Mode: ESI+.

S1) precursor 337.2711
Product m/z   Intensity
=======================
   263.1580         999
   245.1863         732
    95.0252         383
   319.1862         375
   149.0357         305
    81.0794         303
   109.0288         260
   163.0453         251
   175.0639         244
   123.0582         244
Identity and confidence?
Ion formula probably C21H37O3+. Some main peaks are unassigned, so the spectrum may be mixed. Eluted at 2438 s.

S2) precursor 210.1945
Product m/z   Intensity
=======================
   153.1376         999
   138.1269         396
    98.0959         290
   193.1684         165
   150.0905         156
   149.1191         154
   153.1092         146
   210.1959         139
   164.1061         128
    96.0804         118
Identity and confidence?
C12H24N3+; most likely C12H23N3 as [M+H]+. No structure assigned. Eluted at 2442 s.
Peak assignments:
- 96.0804 C6H10N+
- 98.0959 C6H12N+
- 138.1269 C9H16N+ (C3H8N2 lost)
- 149.1191 C10H15N+•
- 153.1376 C9H17N2+ (C3H7N lost)
- 193.1684 C12H21N2+ (NH3 lost)
- 210.1959 C12H24N3+ precursor

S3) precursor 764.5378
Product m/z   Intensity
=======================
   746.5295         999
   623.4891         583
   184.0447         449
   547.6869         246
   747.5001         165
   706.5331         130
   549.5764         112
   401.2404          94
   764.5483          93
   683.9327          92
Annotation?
Ion formula probably C40H79NO10P+. Eluted at 2448 s.
Peak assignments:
- 184.0447 C4H10NO7+
- 706.5331 C38H77NO8P+ (C2H2O2 lost)
- 746.5295 C40H77NO9P+ (H2O lost)
- 764.5483 C40H79NO10P+ precursor

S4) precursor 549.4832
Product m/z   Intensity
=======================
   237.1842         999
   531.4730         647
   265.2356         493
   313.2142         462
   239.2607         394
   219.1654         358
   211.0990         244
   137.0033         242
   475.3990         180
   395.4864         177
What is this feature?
Ion formula probably C35H65O4+. Eluted at 2450 s.

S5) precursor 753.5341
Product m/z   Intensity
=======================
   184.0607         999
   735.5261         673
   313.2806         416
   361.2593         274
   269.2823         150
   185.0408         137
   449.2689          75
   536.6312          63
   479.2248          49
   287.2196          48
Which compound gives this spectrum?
Ion formula probably C38H78N2O10P+. A better scan would help confirm this. Eluted at 2461 s.
Peak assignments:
- 269.2823 C18H37O+
- 287.2196 C16H31O4+
- 361.2593 C18H38N2O3P+
- 735.5261 C38H76N2O9P+ (H2O lost)

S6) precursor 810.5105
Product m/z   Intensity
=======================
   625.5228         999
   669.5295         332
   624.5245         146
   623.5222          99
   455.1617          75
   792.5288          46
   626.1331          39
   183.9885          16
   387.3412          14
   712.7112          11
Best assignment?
A weak lead: PS 38:6, C44H74NO10P, [M+H]+. The selected precursor is its M+2 isotope peak. Eluted at 2465 s.

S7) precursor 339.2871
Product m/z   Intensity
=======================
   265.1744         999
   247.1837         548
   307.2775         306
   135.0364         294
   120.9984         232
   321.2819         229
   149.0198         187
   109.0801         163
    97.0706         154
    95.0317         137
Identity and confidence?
The ion is C21H39O3+. A better scan would help confirm this. Some main peaks are unassigned, so the spectrum may be mixed. Eluted at 2468 s.

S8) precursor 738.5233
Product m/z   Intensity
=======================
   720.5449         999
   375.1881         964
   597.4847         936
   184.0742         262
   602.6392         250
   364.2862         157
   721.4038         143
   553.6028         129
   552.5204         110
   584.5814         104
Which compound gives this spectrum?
Ion formula probably C38H77NO10P+. Eluted at 2468 s.

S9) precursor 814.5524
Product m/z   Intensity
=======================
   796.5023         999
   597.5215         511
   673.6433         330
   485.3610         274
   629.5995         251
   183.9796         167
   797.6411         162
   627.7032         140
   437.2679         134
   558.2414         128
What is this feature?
Ion formula probably C44H81NO10P+. Some main peaks are unassigned, so the spectrum may be mixed. Eluted at 2469 s.

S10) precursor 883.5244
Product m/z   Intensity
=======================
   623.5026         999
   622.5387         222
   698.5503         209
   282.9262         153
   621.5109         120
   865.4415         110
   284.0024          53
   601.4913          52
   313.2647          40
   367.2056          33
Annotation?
Probably PI 38:6, C47H79O13P, as [M+H]+. Eluted at 2473 s.
Peak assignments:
- 601.4913 C35H70O5P+
- 623.5026 C41H67O4+

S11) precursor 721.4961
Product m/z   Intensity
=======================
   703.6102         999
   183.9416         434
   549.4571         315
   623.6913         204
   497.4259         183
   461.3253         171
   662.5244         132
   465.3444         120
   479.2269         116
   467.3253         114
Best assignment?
Ion formula probably C38H74O10P+. Another ion of the same compound would help confirm this. Eluted at 2477 s.

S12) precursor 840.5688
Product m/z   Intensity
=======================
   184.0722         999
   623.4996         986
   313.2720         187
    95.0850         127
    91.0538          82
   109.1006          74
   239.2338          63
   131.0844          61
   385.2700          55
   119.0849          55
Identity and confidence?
C46H83NO10P+; most likely C46H82NO10P as [M+H]+. No structure assigned. Eluted at 2480 s.
Peak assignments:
- 91.0538 C7H7+
- 95.0850 C7H11+
- 109.1006 C8H13+
- 119.0849 C9H11+
- 131.0844 C10H11+
- 184.0722 C5H15NO4P+
- 313.2720 C19H37O3+

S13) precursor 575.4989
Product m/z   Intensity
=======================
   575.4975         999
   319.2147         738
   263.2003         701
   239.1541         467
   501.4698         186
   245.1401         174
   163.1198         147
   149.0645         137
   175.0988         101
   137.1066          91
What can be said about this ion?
The ion is C37H67O4+. A better scan would help confirm this. Eluted at 2493 s.

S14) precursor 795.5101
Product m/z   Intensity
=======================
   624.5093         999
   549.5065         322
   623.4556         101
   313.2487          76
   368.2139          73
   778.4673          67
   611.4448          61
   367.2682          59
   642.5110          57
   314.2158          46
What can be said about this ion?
C44H76O10P+; most likely C44H75O10P as [M+H]+. No structure assigned. A better scan would help confirm this. Eluted at 2493 s.
Peak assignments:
- 367.2682 C18H39O7+
- 611.4448 C42H59O3+
- 624.5093 C41H68O4+•

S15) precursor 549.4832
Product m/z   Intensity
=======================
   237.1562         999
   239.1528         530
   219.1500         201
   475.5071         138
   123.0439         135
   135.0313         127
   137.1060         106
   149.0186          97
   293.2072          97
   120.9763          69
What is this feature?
The ion is C35H65O4+. A better scan would help confirm this. Some main peaks are unassigned, so the spectrum may be mixed. Eluted at 2510 s.

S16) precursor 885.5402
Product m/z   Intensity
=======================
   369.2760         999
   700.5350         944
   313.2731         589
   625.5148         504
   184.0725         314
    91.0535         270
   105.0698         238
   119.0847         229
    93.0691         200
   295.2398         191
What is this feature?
By mass alone: 119.0847 C9H11+, 105.0698 C8H9+, 93.0691 C7H9+, 91.0535 C7H7+. Eluted at 2512 s.

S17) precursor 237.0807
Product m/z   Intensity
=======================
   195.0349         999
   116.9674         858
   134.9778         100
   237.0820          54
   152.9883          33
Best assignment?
Reads as calcium adduct ion (CaC8H21O3S+). Eluted at 2518 s.

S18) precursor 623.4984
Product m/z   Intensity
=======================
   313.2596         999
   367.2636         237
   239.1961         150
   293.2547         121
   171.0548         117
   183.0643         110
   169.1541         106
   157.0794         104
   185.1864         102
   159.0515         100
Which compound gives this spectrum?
The ion is C41H67O4+. A better scan would help confirm this. Some main peaks are unassigned, so the spectrum may be mixed. Eluted at 2529 s.

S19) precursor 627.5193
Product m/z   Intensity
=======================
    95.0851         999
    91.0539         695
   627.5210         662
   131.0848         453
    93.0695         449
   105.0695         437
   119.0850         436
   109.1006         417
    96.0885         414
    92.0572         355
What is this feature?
By mass alone: 131.0848 C10H11+, 119.0850 C9H11+, 109.1006 C8H13+, 105.0695 C8H9+, 95.0851 C7H11+, 93.0695 C7H9+, 91.0539 C7H7+. Eluted at 2537 s.

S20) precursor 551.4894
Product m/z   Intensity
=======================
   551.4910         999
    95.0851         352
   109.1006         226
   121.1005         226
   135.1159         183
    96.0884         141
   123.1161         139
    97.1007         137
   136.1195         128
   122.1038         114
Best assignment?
By mass alone: 135.1159 C10H15+, 123.1161 C9H15+, 121.1005 C9H13+, 109.1006 C8H13+, 97.1007 C7H13+, 95.0851 C7H11+. Formula candidates: C37H63N2O+ (score 0.10, explains 55%). Eluted at 2540 s.

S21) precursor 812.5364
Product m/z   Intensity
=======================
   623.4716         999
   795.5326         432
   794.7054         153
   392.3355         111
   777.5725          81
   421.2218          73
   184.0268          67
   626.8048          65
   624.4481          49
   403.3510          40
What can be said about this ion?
Ion formula probably C44H79NO10P+. A better scan would help confirm this. Eluted at 2543 s.

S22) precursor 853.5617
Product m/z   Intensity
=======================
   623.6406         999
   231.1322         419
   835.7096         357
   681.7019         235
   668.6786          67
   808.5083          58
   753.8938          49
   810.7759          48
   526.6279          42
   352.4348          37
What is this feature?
Ion formula probably C46H82N2O10P+. Another ion of the same compound would help confirm this. Eluted at 2544 s.

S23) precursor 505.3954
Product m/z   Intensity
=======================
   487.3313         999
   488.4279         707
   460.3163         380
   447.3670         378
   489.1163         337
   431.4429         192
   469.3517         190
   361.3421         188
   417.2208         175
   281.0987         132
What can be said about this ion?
Ion formula probably C30H53N2O4+. A better scan would help confirm this. Some main peaks are unassigned, so the spectrum may be mixed. Eluted at 2545 s.

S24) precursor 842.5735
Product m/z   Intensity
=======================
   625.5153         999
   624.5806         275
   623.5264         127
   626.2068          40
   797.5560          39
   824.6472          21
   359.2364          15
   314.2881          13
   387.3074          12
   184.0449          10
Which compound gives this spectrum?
Ion formula probably C46H83NO10P+. The selected precursor is its M+2 isotope peak. Eluted at 2557 s.

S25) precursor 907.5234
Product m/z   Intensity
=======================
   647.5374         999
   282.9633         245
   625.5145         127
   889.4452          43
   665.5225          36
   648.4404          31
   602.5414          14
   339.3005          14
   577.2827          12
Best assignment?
C47H81NaO13P+; most likely C47H81O13P as [M+Na]+. No structure assigned. A better scan would help confirm this. Eluted at 2558 s.
Peak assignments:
- 647.5374 C44H71O3+

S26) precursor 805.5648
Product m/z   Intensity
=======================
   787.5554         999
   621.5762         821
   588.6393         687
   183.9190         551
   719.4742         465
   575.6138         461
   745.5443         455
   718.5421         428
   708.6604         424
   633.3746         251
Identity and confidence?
Ion formula probably C42H82N2O10P+. Another ion of the same compound would help confirm this. Eluted at 2565 s.
Peak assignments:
- 621.5762 C40H77O4+
- 633.3746 C32H58O10P+
- 745.5443 C40H78N2O8P+ (C2H4O2 lost)
- 787.5554 C42H80N2O9P+ (H2O lost)

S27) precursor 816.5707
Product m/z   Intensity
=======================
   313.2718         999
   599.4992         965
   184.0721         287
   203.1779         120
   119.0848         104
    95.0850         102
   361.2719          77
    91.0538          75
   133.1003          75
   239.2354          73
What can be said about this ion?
Ion formula probably C44H83NO10P+. A better scan would help confirm this. Eluted at 2570 s.
Peak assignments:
- 91.0538 C7H7+
- 95.0850 C7H11+
- 119.0848 C9H11+
- 133.1003 C10H13+
- 184.0721 C5H15NO4P+
- 203.1779 C15H23+
- 239.2354 C16H31O+
- 313.2718 C19H37O3+
- 361.2719 C23H37O3+
- 599.4992 C39H67O4+

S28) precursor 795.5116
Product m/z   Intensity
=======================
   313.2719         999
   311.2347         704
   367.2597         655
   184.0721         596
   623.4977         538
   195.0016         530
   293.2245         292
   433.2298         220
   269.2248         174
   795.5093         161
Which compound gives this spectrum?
Unknown. Eluted at 2570 s.

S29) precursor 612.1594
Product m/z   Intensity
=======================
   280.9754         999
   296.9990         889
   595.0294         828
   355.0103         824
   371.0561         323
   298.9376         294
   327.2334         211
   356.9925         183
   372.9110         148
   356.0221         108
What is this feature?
Likely siloxane background ion. A better scan would help confirm this. Eluted at 2572 s.

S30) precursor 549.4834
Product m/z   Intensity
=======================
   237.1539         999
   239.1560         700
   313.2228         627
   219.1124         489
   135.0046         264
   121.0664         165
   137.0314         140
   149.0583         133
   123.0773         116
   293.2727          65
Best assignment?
The ion is C35H65O4+. A better scan would help confirm this. Some main peaks are unassigned, so the spectrum may be mixed. Eluted at 2574 s.

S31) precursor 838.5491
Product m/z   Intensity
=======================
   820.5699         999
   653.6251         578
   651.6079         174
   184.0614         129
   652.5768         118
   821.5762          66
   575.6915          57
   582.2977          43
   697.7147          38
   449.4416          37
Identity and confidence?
The ion is C44H82NNaO10P+. Another ion of the same compound would help confirm this. Eluted at 2579 s.

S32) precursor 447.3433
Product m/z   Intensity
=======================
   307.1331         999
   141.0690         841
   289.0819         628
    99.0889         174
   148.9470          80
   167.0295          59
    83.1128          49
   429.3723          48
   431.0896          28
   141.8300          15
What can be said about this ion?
Ion formula probably C28H47O4+. A better scan would help confirm this. Some main peaks are unassigned, so the spectrum may be mixed. Eluted at 2581 s.

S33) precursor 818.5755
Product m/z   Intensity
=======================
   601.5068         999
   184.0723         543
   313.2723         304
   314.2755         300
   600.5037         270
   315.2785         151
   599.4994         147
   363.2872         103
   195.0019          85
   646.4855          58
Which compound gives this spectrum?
A weak lead: PS 38:2, C44H82NO10P, [M+H]+. The selected precursor is its M+2 isotope peak. Eluted at 2585 s.

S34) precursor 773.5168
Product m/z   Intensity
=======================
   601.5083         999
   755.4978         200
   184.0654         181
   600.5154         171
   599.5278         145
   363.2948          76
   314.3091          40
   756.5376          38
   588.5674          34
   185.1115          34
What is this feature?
Ion formula probably C42H76O10P+. The selected precursor is its M+2 isotope peak. Eluted at 2586 s.

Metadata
Sample origin: Mus musculus
Sample: method: LC-MS/MS lipidomics, HSS T3 column, Velos Orbitrap, positive mode; strain: C57BL/6J; material: lung
Title: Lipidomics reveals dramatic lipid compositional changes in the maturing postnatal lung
